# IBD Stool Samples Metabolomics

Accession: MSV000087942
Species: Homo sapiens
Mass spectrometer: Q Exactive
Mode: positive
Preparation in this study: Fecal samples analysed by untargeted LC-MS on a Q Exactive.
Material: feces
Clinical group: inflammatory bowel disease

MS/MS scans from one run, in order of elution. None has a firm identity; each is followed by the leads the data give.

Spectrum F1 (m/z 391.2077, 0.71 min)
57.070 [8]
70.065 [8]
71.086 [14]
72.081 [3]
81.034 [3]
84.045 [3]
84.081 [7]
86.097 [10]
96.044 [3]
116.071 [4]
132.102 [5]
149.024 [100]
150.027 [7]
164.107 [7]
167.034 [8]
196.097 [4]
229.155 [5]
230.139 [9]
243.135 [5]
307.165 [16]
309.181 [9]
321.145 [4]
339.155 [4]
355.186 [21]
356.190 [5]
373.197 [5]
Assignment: Tentative composition C17H31N2O8+. Estimated probability 0.68.
Peak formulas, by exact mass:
373.197 C17H29N2O7+
355.186 C17H27N2O6+
321.145 C16H21N2O5+
309.181 C16H25N2O4+
307.165 C16H23N2O4+
243.135 C11H19N2O4+
230.139 C11H20NO4+
229.155 C11H21N2O3+
167.034 C8H7O4+
164.107 C10H14NO+
149.024 C8H5O3+
132.102 C6H14NO2+
86.097 C5H12N+
84.081 C5H10N+
71.086 C5H11+
70.065 C4H8N+
57.070 C4H9+

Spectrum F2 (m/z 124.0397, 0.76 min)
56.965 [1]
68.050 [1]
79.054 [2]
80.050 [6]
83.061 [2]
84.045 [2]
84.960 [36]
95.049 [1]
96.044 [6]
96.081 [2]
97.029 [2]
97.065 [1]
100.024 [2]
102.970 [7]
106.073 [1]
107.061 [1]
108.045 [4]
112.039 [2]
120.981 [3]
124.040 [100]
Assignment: Tentative composition C6H6NO2+. The call may need more than this one scan.

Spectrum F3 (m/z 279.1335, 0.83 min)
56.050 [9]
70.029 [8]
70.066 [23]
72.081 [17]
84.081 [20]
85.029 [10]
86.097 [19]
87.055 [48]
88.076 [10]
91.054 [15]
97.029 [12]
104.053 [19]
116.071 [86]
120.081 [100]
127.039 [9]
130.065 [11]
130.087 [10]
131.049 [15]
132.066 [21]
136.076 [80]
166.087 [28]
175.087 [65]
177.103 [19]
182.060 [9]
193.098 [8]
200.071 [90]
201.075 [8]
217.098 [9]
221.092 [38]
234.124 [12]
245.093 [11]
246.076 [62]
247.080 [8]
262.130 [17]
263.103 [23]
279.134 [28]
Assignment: Tentative composition C14H19N2O4+. A better scan would help confirm this. Estimated probability 0.68.
Peak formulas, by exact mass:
279.134 C14H19N2O4+ precursor
263.103 C13H15N2O4+
245.093 C13H13N2O3+
221.092 C11H13N2O3+
217.098 C12H13N2O2+
200.071 C12H10NO2+
193.098 C10H13N2O2+
182.060 C12H8NO+
177.103 C10H13N2O+
175.087 C10H11N2O+
166.087 C9H12NO2+
136.076 C8H10NO+
132.066 C5H10NO3+
131.049 C9H7O+
130.087 C6H12NO2+
130.065 C9H8N+
127.039 C6H7O3+
120.081 C8H10N+
116.071 C5H10NO2+
97.029 C5H5O2+
91.054 C7H7+
88.076 C4H10NO+
87.055 C3H7N2O+
86.097 C5H12N+
85.029 C4H5O2+
84.081 C5H10N+
72.081 C4H10N+
70.066 C4H8N+
70.029 C3H4NO+
56.050 C3H6N+
Candidates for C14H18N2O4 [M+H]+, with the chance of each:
tyrosyl-proline, NC(Cc1ccc(O)cc1)C(=O)N1CCCC1C(=O)O 30%
not listed 70%

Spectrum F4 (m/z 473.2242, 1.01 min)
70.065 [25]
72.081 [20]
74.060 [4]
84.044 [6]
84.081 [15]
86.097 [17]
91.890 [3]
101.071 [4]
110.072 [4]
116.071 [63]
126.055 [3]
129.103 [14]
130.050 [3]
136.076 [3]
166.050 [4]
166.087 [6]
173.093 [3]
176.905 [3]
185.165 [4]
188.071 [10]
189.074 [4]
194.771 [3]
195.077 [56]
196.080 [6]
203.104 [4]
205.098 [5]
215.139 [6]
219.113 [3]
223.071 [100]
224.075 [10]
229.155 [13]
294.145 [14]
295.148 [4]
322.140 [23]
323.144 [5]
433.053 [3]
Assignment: Fragments with one fitting formula: 166.087 C9H12NO2+, 129.103 C6H13N2O+, 116.071 C5H10NO2+, 86.097 C5H12N+, 84.081 C5H10N+, 84.044 C4H6NO+, 72.081 C4H10N+, 70.065 C4H8N+. Candidate ion formulas, none certain: C20H33N4O9+ (score 0.36, explains 97%).

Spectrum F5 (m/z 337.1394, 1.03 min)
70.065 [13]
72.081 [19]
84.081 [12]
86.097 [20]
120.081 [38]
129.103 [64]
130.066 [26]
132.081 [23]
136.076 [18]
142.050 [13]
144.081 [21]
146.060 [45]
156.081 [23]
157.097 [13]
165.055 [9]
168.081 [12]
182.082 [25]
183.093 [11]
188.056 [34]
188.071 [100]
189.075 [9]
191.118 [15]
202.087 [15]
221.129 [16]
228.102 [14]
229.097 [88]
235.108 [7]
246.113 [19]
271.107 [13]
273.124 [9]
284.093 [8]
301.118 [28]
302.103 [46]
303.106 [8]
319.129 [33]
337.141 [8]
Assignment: Likely formula C16H20N2O6 ([M+H]+, ion C16H21N2O6+). A better scan would help confirm this. Estimated probability 0.83.
Peak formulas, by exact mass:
337.141 C16H21N2O6+ precursor
319.129 C16H19N2O5+
302.103 C16H16NO5+
301.118 C16H17N2O4+
284.093 C16H14NO4+
273.124 C15H17N2O3+
271.107 C15H15N2O3+
246.113 C14H16NO3+
235.108 C12H15N2O3+
229.097 C13H13N2O2+
228.102 C14H14NO2+
221.129 C12H17N2O2+
202.087 C12H12NO2+
191.118 C11H15N2O+
188.071 C11H10NO2+
188.056 C7H10NO5+
183.093 C12H11N2+
182.082 C9H12NO3+
168.081 C12H10N+
165.055 C9H9O3+
157.097 C7H13N2O2+
156.081 C11H10N+
146.060 C9H8NO+
144.081 C10H10N+
142.050 C6H8NO3+
136.076 C8H10NO+
132.081 C9H10N+
130.066 C9H8N+
129.103 C6H13N2O+
120.081 C8H10N+
86.097 C5H12N+
84.081 C5H10N+
72.081 C4H10N+
70.065 C4H8N+

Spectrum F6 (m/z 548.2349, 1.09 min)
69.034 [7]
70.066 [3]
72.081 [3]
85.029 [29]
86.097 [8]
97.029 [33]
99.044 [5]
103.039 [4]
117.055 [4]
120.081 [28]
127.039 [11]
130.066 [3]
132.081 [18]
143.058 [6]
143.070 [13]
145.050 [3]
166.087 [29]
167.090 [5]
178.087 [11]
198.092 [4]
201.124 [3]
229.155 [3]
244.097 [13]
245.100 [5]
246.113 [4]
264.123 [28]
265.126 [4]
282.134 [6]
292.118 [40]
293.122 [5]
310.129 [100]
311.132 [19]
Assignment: Tentative composition C24H38NO13+. Estimated probability 0.62.
Peak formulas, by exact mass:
310.129 C15H20NO6+
292.118 C15H18NO5+
282.134 C14H20NO5+
264.123 C14H18NO4+
244.097 C14H14NO3+
178.087 C10H12NO2+
166.087 C9H12NO2+
143.070 C7H11O3+
132.081 C9H10N+
127.039 C6H7O3+
120.081 C8H10N+
99.044 C5H7O2+
97.029 C5H5O2+
86.097 C5H12N+
85.029 C4H5O2+
69.034 C4H5O+

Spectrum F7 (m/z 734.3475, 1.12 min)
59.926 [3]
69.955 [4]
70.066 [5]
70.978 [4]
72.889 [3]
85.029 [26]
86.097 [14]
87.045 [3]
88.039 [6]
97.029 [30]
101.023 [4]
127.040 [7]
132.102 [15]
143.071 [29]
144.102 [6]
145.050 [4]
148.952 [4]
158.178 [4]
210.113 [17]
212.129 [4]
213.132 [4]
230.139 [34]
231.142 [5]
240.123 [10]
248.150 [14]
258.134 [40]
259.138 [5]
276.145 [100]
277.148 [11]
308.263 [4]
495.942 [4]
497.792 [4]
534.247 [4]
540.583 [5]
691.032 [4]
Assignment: Tentative composition C30H56NO19+. Estimated probability 0.70.
Peak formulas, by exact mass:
276.145 C12H22NO6+
258.134 C12H20NO5+
248.150 C11H22NO5+
240.123 C12H18NO4+
230.139 C11H20NO4+
212.129 C11H18NO3+
210.113 C11H16NO3+
144.102 C7H14NO2+
143.071 C7H11O3+
132.102 C6H14NO2+
127.040 C6H7O3+
101.023 C4H5O3+
97.029 C5H5O2+
88.039 C3H6NO2+
86.097 C5H12N+
85.029 C4H5O2+
70.066 C4H8N+

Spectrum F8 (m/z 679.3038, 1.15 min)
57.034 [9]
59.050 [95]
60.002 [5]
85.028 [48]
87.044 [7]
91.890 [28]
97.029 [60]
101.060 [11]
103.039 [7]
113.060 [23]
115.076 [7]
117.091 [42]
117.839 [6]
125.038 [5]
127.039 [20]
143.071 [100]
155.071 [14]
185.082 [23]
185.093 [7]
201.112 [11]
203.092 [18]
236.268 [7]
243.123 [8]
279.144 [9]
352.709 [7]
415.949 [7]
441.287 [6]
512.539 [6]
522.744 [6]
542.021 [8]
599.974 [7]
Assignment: Tentative composition C27H51O19+. This ion alone may not settle the call. Estimated probability 0.74.
Peak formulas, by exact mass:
279.144 C12H23O7+
243.123 C12H19O5+
203.092 C9H15O5+
201.112 C10H17O4+
185.082 C9H13O4+
155.071 C8H11O3+
143.071 C7H11O3+
127.039 C6H7O3+
117.091 C6H13O2+
115.076 C6H11O2+
113.060 C6H9O2+
103.039 C4H7O3+
101.060 C5H9O2+
97.029 C5H5O2+
87.044 C4H7O2+
85.028 C4H5O2+
59.050 C3H7O+
57.034 C3H5O+
